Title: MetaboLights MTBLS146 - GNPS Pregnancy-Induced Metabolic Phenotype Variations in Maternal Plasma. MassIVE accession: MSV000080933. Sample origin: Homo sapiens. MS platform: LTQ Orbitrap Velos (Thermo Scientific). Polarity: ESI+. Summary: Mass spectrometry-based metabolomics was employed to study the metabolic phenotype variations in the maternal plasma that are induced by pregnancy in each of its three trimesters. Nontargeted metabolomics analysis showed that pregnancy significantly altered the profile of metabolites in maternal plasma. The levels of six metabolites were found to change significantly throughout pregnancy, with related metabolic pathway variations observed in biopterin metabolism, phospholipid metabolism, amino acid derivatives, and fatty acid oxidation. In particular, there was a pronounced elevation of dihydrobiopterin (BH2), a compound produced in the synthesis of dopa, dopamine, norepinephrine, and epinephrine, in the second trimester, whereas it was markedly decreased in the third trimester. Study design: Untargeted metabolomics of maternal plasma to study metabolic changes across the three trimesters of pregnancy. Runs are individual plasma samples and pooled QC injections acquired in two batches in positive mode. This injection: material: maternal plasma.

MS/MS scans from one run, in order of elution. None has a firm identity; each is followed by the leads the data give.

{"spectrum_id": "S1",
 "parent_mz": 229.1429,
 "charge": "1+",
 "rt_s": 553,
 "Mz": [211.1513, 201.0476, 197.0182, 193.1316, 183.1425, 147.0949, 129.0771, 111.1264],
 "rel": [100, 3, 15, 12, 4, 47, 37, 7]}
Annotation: The ion is C12H21O4+. A better scan would help confirm this. Much of the strong signal is not assigned to this ion.

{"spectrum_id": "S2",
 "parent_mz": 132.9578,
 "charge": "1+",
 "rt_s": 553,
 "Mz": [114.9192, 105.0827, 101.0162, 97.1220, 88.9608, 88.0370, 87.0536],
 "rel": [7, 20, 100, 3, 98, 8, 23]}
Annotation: Reads as inorganic or metal-containing ion. A better scan would help confirm this. (p = 0.74)

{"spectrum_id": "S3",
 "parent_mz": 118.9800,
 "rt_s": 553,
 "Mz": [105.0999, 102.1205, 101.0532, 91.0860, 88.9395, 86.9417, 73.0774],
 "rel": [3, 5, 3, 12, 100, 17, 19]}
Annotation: Reads as inorganic or metal-containing ion. A better scan would help confirm this. (p = 0.78)

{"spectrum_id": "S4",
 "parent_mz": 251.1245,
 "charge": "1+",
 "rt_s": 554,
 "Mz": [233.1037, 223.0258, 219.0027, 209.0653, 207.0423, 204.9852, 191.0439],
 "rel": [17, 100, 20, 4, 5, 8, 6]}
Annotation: Ion formula probably C12H20NaO4+. This ion alone may not settle the call. Much of the strong signal is not assigned to this ion.

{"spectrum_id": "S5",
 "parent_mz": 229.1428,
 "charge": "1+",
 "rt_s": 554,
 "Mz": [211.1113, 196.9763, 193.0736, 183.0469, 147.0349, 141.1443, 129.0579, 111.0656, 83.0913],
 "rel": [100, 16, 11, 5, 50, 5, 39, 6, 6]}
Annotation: Ion formula probably C12H21O4+. A better scan would help confirm this. Much of the strong signal is not assigned to this ion.

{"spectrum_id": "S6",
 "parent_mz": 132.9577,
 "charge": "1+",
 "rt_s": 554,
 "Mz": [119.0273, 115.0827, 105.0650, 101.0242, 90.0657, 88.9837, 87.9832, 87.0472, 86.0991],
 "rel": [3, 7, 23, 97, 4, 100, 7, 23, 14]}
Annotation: Reads as inorganic or metal-containing ion. A better scan would help confirm this. (p = 0.67)

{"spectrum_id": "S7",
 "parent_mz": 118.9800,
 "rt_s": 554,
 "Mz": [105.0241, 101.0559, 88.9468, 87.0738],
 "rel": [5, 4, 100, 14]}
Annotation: Reads as inorganic or metal-containing ion. A better scan would help confirm this. (p = 0.78)

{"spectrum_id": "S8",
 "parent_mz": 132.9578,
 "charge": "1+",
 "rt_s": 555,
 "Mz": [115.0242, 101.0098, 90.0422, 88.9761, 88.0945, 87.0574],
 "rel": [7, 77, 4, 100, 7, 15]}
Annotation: Reads as inorganic or metal-containing ion. A better scan would help confirm this. (p = 0.70)

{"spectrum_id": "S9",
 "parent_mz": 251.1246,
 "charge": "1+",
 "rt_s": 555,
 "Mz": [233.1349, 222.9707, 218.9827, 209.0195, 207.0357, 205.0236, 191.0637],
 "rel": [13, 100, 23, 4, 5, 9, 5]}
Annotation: Ion formula probably C12H20NaO4+. This ion alone may not settle the call. Much of the strong signal is not assigned to this ion.

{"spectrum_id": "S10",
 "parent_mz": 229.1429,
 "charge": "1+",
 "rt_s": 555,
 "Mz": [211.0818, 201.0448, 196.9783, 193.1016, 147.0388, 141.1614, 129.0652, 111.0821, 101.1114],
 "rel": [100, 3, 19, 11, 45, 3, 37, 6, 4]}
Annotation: Ion formula probably C12H21O4+. A better scan would help confirm this. Much of the strong signal is not assigned to this ion.

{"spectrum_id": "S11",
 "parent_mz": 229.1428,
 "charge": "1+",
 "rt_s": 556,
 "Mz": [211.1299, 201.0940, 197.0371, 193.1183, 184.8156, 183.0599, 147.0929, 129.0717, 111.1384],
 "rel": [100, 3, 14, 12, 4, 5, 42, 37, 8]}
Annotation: Ion formula probably C12H21O4+. A better scan would help confirm this.

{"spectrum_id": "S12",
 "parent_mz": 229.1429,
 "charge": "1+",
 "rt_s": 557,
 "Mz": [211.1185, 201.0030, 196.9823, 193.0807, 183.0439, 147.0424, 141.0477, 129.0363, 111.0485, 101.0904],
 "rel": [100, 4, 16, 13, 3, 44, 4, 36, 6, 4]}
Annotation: Ion formula probably C12H21O4+. A better scan would help confirm this. Much of the strong signal is not assigned to this ion.

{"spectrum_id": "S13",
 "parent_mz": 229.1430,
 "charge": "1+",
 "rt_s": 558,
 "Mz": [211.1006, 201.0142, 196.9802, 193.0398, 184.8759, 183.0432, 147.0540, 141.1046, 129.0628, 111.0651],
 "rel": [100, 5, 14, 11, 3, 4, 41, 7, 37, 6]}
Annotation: The ion is C12H21O4+. A better scan would help confirm this. Much of the strong signal is not assigned to this ion.

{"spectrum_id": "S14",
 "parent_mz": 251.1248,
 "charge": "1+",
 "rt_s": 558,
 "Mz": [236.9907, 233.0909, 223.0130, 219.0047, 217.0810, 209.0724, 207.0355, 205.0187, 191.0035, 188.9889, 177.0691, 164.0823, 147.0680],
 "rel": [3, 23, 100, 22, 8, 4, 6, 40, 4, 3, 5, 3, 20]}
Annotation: Ion formula probably C12H20NaO4+. This ion alone may not settle the call. Much of the strong signal is not assigned to this ion.

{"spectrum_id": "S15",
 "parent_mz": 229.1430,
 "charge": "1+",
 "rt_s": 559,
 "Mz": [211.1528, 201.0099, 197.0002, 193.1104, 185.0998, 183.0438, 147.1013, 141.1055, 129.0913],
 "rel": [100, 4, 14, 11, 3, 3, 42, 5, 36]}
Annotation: Ion formula probably C12H21O4+. A better scan would help confirm this. Much of the strong signal is not assigned to this ion.

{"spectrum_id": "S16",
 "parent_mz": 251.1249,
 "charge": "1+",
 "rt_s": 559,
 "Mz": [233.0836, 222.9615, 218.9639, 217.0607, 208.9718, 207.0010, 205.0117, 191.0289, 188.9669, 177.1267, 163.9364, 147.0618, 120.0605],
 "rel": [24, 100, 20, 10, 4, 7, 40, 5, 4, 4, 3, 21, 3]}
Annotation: Ion formula probably C12H20NaO4+. This ion alone may not settle the call. Much of the strong signal is not assigned to this ion.
